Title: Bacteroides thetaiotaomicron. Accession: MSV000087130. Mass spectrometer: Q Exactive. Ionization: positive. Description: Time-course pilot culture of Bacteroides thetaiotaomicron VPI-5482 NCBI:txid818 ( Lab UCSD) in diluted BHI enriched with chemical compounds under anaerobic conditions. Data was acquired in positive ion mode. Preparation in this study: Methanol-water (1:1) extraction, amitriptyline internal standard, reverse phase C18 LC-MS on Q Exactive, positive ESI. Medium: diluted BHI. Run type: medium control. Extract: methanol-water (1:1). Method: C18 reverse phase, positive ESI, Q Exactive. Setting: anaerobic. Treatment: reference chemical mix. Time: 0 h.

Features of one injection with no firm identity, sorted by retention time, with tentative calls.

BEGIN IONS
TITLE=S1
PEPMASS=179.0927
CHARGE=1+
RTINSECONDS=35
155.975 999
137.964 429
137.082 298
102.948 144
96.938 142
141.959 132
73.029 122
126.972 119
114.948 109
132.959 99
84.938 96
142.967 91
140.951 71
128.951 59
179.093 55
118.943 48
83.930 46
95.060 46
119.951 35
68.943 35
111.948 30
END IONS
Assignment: Likely inorganic or metal-containing ion.

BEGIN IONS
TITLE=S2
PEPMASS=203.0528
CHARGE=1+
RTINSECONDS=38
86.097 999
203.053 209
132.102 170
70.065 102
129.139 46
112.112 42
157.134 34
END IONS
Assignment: No confident match or formula.

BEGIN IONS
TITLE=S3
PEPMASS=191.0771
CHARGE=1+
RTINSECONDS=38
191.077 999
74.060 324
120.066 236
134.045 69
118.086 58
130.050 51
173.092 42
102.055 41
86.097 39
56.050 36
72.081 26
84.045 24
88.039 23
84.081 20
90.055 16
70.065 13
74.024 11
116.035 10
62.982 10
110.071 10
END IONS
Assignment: Low-mass fragments fit 130.050 C5H8NO3+, 120.066 C4H10NO3+, 118.086 C5H12NO2+, 88.039 C3H6NO2+. Formula candidates: C5H11N4O4+ (79% of fragment height).

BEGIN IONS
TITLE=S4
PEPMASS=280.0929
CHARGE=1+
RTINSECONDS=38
221.019 999 C5H11NaO6P+ loss of C3H9N
104.107 818 C5H14NO+
70.065 775 C4H8N+
262.129 715
280.092 581 precursor
86.097 538 C5H12N+
244.118 374
84.081 342 C5H10N+
216.123 339
72.081 308 C4H10N+
129.102 242
116.071 178 C5H10NO2+
120.081 152 C8H10N+
118.086 149 C5H12NO2+
130.086 138 C6H12NO2+
143.118 105
198.113 94
71.069 76
136.076 68 C8H10NO+
234.134 66
117.074 65
137.079 64
END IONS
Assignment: Tentatively Glycero-3-phosphocholine, C[N+](C)(C)CCOP(=O)([O-])OCC(O)CO (C8H20NO6P, [M+Na]+). Likely class: Glycerophospholipids.
Possible structures for C8H20NO6P [M+Na]+ (probability): Glycero-3-phosphocholine, C[N+](C)(C)CCOP(=O)([O-])OCC(O)CO: 0.68 | beta-glycerylphosphocholine, C[N+](C)(C)CCOP(=O)([O-])OC(CO)CO: 0.08 | something else: 0.24

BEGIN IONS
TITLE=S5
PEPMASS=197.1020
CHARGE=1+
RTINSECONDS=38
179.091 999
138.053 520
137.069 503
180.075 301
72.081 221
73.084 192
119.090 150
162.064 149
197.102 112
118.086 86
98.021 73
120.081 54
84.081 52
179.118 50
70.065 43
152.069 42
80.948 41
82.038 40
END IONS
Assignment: Neutral losses: NH3 to 180.075, H2O to 179.091, H2O + NH3 to 162.064. Low-mass fragments fit 118.086 C5H12NO2+, 84.081 C5H10N+, 72.081 C4H10N+.

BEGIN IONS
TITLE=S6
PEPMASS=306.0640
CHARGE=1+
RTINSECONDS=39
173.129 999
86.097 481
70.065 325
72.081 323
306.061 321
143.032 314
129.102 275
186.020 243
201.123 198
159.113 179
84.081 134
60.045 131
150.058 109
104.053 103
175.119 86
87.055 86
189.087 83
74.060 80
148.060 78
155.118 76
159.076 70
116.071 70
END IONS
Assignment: Low-mass fragments fit 148.060 C5H10NO4+, 116.071 C5H10NO2+, 87.055 C3H7N2O+, 86.097 C5H12N+, 84.081 C5H10N+, 74.060 C3H8NO+, 72.081 C4H10N+, 70.065 C4H8N+, 60.045 C2H6NO+. Commonly read as 86.097 (leucine or isoleucine immonium), 70.065 (proline immonium), though other structures fit.

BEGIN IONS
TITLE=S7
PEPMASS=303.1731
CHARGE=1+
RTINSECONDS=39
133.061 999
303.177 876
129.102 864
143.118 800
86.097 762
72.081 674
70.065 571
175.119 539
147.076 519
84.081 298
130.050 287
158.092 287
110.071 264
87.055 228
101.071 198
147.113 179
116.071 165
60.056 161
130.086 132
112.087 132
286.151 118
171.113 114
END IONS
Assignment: Low-mass fragments fit 171.113 C8H15N2O2+, 147.113 C6H15N2O2+, 147.076 C5H11N2O3+, 143.118 C7H15N2O+, 130.086 C6H12NO2+, 130.050 C5H8NO3+, 129.102 C6H13N2O+, 116.071 C5H10NO2+, 101.071 C4H9N2O+, 87.055 C3H7N2O+, 86.097 C5H12N+, 84.081 C5H10N+, 72.081 C4H10N+, 70.065 C4H8N+. Commonly read as 86.097 (leucine or isoleucine immonium), 84.081 (lysine or pipecolate immonium), 70.065 (proline immonium), though other structures fit. Formula candidates: C14H27N2O3S+ (76% of fragment height).

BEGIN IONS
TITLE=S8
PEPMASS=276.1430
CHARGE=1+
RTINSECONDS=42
230.139 999
258.133 902 C11H17N5NaO+ loss of H2O
276.144 889 precursor
86.097 862 C5H12N+
132.102 460 C6H14NO2+
84.045 354 C4H6NO+
88.039 330 C3H6NO2+
212.128 314
130.050 274 C6H7N2Na+•
129.102 270 C6H13N2O+
143.118 223 C7H15N2O+
84.081 213 C5H10N+
147.077 187
97.028 186 C5H5O2+
159.077 183 C7H10N3Na+•
72.081 177 C4H10N+
173.129 152 C8H17N2O2+
143.058 150 C7H8N2Na+
127.039 147 C7H6NNa+•
241.082 136
144.102 121 C7H14NO2+
248.150 117
END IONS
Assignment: Ion formula C11H19N5NaO2+; adduct and structure open. Likely class: Carboxylic acids and derivatives. This ion alone may not settle the call.

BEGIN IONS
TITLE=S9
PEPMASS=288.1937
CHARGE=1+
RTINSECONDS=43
86.097 999 C5H12N+
171.113 130 C8H15N2O2+
72.081 126 C4H10N+
70.065 123 C4H8N+
143.118 102 C7H15N2O+
175.108 98 C7H15N2O3+
129.102 97 C6H13N2O+
175.120 84
118.086 65 C5H12NO2+
69.070 50 C5H9+
185.165 43 C10H21N2O+
271.176 35
60.056 31
END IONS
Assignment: [M+H]+ of C13H25N3O4; a weak lead is Ile-Gly-Val, CCC(C)C(N)C(=O)NCC(=O)NC(C(=O)O)C(C)C or something close to it. Likely class: Polypeptides.
Possible structures for C13H25N3O4 [M+H]+ (probability): Ile-Gly-Val, CCC(C)C(N)C(=O)NCC(=O)NC(C(=O)O)C(C)C: 0.56 | Leu-Gly-Val, CC(C)CC(N)C(=O)NCC(=O)NC(C(=O)O)C(C)C: 0.06 | something else: 0.38

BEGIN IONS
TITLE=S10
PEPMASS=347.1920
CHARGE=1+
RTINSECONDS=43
86.097 999 C5H12N+
129.102 225 C6H13N2O+
131.118 201 C6H15N2O+
216.098 180 C8H14N3O4+
72.081 156 C4H10N+
242.150 142 C11H20N3O3+
217.082 138 C8H13N2O5+
199.071 137 C8H11N2O4+
147.077 135 C5H11N2O3+
84.081 113 C5H10N+
130.050 106 C5H8NO3+
234.109 101 C8H16N3O5+
228.135 84 C10H18N3O3+
225.124 73 C11H17N2O3+
329.183 67 C14H25N4O5+ loss of H2O
84.045 61 C4H6NO+
70.065 50 C4H8N+
132.102 48 C6H14NO2+
173.128 47 C8H17N2O2+
118.086 43 C5H12NO2+
87.055 42 C3H7N2O+
183.113 41 C9H15N2O2+
END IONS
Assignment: [M+H]+ of C14H26N4O6; a weak lead is Ile-Gln-Ser, CCC(C)C(N)C(=O)NC(CCC(N)=O)C(=O)NC(CO)C(=O)O or something close to it. Likely class: Polypeptides.
Possible structures for C14H26N4O6 [M+H]+ (probability): Ile-Gln-Ser, CCC(C)C(N)C(=O)NC(CCC(N)=O)C(=O)NC(CO)C(=O)O: 0.20 | Leu-Gln-Ser, CC(C)CC(N)C(=O)NC(CCC(N)=O)C(=O)NC(CO)C(=O)O: 0.12 | something else: 0.68

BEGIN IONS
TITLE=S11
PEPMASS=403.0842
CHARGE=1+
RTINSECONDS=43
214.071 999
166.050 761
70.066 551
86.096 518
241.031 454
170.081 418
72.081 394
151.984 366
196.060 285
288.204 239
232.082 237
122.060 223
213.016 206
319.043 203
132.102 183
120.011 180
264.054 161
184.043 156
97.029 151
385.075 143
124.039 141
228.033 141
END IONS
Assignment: Neutral losses: C6H10O5 to 241.031. Low-mass fragments fit 170.081 C8H12NO3+, 132.102 C6H14NO2+, 124.039 C6H6NO2+, 122.060 C7H8NO+, 97.029 C5H5O2+, 86.096 C5H12N+, 72.081 C4H10N+, 70.066 C4H8N+. Commonly read as 86.096 (leucine or isoleucine immonium), 70.066 (proline immonium), though other structures fit. Formula candidates: C12H23N2O9S2+ (92% of fragment height).

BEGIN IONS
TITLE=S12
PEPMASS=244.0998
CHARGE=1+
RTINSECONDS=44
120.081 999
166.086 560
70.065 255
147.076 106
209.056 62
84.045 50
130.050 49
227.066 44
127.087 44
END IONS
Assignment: Formula candidates: C11H18NO3S+ (62% of fragment height). The first would be C11H17NO3S as [M+H]+. Under C11H18NO3S+: fragment formulas: 166.086 C9H12NO2+, 130.050 C5H8NO3+, 120.081 C8H10N+, 84.045 C4H6NO+, 70.065 C4H8N+.

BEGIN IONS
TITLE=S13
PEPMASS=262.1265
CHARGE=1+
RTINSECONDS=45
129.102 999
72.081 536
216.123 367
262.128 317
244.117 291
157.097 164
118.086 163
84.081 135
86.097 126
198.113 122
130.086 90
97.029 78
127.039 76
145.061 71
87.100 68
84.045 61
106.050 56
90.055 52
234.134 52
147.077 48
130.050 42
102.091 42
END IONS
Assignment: Low-mass fragments fit 157.097 C7H13N2O2+, 129.102 C6H13N2O+, 118.086 C5H12NO2+, 106.050 C3H8NO3+, 90.055 C3H8NO2+, 86.097 C5H12N+, 84.081 C5H10N+, 84.045 C4H6NO+, 72.081 C4H10N+.

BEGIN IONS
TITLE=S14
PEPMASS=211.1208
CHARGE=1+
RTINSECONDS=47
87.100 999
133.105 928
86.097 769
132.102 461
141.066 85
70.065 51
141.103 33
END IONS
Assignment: Low-mass fragments fit 141.066 C6H9N2O2+, 132.102 C6H14NO2+, 86.097 C5H12N+, 70.065 C4H8N+. Commonly read as 86.097 (leucine or isoleucine immonium), though other structures fit.

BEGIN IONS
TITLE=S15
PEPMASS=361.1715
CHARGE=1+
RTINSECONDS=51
72.081 999 C4H10N+
129.102 371 C6H13N2O+
86.097 305 C5H12N+
214.119 165 C9H16N3O3+
133.061 158 C4H9N2O3+
147.077 140 C5H11N2O3+
187.071 130 C7H11N2O4+
175.108 128 C7H15N2O3+
70.065 117 C4H8N+
84.081 114 C5H10N+
262.103 114 C9H16N3O6+ loss of C5H9NO
130.050 111 C5H8NO3+
84.044 91 C4H6NO+
132.102 87 C6H14NO2+
201.123 84 C9H17N2O3+
159.077 82 C6H11N2O3+
244.093 77 C9H14N3O5+
141.066 76 C6H9N2O2+
187.144 74 C9H19N2O2+
169.097 70 C8H13N2O2+
148.060 64 C5H10NO4+
197.092 63 C9H13N2O3+
END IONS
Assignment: [M+H]+ of C14H24N4O7; a weak lead is Val-Asn-Glu, CC(C)C(N)C(=O)NC(CC(N)=O)C(=O)NC(CCC(=O)O)C(=O)O or something close to it.
Possible structures for C14H24N4O7 [M+H]+ (probability): Val-Asn-Glu, CC(C)C(N)C(=O)NC(CC(N)=O)C(=O)NC(CCC(=O)O)C(=O)O: 0.58 | something else: 0.42

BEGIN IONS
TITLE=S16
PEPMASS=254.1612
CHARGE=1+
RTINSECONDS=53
254.161 999 precursor
195.113 867 C10H15N2O2+ loss of CH5N3
194.129 125 C10H16N3O+ loss of CH4N2O
167.118 59 C9H15N2O+ loss of C2H5N3O
237.135 58 C11H17N4O2+ loss of NH3
70.065 35 C4H8N+
END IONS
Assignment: [M+H]+ of C11H19N5O2; a weak lead is Verpacamide A, NC(N)=NCCCC1NC(=O)C2CCCN2C1=O or something close to it. Likely class: Carboxylic acids and derivatives.
Possible structures for C11H19N5O2 [M+H]+ (probability): Verpacamide A, NC(N)=NCCCC1NC(=O)C2CCCN2C1=O: 0.60 | something else: 0.40

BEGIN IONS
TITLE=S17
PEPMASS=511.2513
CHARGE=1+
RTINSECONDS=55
127.087 999 C6H11N2O+
70.065 694 C4H8N+
155.082 349 C7H11N2O2+
187.108 310 C8H15N2O3+
86.060 96 C4H8NO+
357.177 94 C15H25N4O6+
325.151 71 C14H21N4O5+
511.251 62 precursor
171.076 61 C7H11N2O3+
268.129 56 C12H18N3O4+
250.119 36
END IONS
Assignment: [M+H]+ of C22H34N6O8; a weak lead is CC(NC(=O)C1CCCN1C(=O)CNC(=O)C1CC(O)CN1C(=O)C1CCCN1C(=O)CN)C(=O)O or something close to it. Likely class: Polypeptides.
Possible structures for C22H34N6O8 [M+H]+ (probability): CC(NC(=O)C1CCCN1C(=O)CNC(=O)C1CC(O)CN1C(=O)C1CCCN1C(=O)CN)C(=O)O: 0.65 | something else: 0.35

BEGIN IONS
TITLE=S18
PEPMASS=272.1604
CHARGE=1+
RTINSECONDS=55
127.087 999 C6H11N2O+
70.065 843 C4H8N+
155.082 495 C7H11N2O2+
215.139 207 C10H19N2O3+ loss of C2H3NO
272.161 127 precursor
72.081 72 C4H10N+
86.097 50 C5H12N+
255.134 40
159.077 33
169.134 31
END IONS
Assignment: [M+H]+ of C12H21N3O4; a weak lead is Gly-Pro-Val, CC(C)C(NC(=O)C1CCCN1C(=O)CN)C(=O)O or something close to it. Likely class: Polypeptides.
Possible structures for C12H21N3O4 [M+H]+ (probability): Gly-Pro-Val, CC(C)C(NC(=O)C1CCCN1C(=O)CN)C(=O)O: 0.68 | something else: 0.32

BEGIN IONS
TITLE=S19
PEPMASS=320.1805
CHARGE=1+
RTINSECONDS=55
173.129 999 C8H17N2O2+
86.097 483 C5H12N+
201.123 232 C9H17N2O3+
120.066 92 C4H10NO3+
60.045 72 C2H6NO+
261.123 72
87.055 71 C3H7N2O+
128.107 70 C7H14NO+
171.077 59 C7H11N2O3+
189.087 51 C7H13N2O4+
207.098 47 C7H15N2O5+
302.171 45 C13H24N3O5+ loss of H2O
74.060 44 C3H8NO+
70.065 43 C4H8N+
146.027 40
199.054 31
END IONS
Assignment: C13H26N3O6+; most likely C13H25N3O6 as [M+H]+. No structure assigned. Likely class: Polypeptides.
Possible structures for C13H25N3O6 [M+H]+ (probability): Ser-Ile-Thr, CCC(C)C(NC(=O)C(N)CO)C(=O)NC(C(=O)O)C(C)O: 0.30 | Ser-Leu-Thr, CC(C)CC(NC(=O)C(N)CO)C(=O)NC(C(=O)O)C(C)O: 0.07 | something else: 0.63

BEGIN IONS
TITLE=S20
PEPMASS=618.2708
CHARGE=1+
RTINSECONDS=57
187.108 999 C8H15N2O3+
70.065 485 C4H8N+
127.087 258 C6H11N2O+
155.082 192 C7H11N2O2+
244.130 161
145.061 141 C5H9N2O3+
102.055 136 C4H8NO2+
345.177 78
117.066 62 C4H9N2O2+
213.087 58 C9H13N2O4+
86.096 55 C5H12N+
414.161 54
84.044 51 C4H6NO+
60.045 47 C2H6NO+
187.072 47 C7H11N2O4+
159.076 44 C6H11N2O3+
274.103 36
84.081 34
129.102 34
74.060 34
432.172 32
86.060 31
END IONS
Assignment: Tentative composition C24H40N7O12+.

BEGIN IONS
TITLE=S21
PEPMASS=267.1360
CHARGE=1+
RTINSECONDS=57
120.081 999 C8H10N+
143.118 974 C7H15N2O+
132.102 737 C6H14NO2+
189.123 723
86.097 683 C5H12N+
74.060 165 C3H8NO+
171.113 101 C8H15N2O2+ loss of C5H4O2
84.081 99 C5H10N+
267.132 93 precursor
166.086 87 C9H12NO2+
70.065 71 C4H8N+
129.102 64 C6H13N2O+
84.044 48 C4H6NO+
73.029 43 C3H5O2+
221.129 41 C12H17N2O2+ loss of CH2O2
89.060 40 C4H9O2+
60.045 38
72.081 35
75.056 34
110.071 32
END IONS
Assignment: Tentative composition C13H19N2O4+.

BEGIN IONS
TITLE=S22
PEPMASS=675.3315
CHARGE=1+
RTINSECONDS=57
70.065 999 C4H8N+
241.130 850 C10H17N4O3+
112.087 477 C5H10N3+
140.082 200 C6H10N3O+
86.096 189 C5H12N+
157.109 165 C6H13N4O+
269.125 161
199.108 147 C9H15N2O3+
60.056 145
215.139 121 C10H19N2O3+
115.087 120 C5H11N2O+
227.102 114 C10H15N2O4+
102.055 113 C4H8NO2+
84.045 97 C4H6NO+
226.119 77 C10H16N3O3+
259.094 76 C11H11N6O2+
286.151 75 C11H20N5O4+
241.081 67 C10H13N2O5+
258.157 62 C10H20N5O3+
130.050 55 C5H8NO3+
98.060 52 C5H8NO+
71.049 50 C4H7O+
END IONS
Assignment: [M+H]+ of C27H46N8O12; a weak lead is CC(C)CC(NC(=O)C(CCC(=O)O)NC(=O)C(N)CCCN=C(N)N)C(=O)NC(CCC(=O)O)C(=O)NC(CCC(=O)O)C(=O)O or something close to it. Likely class: Polypeptides.
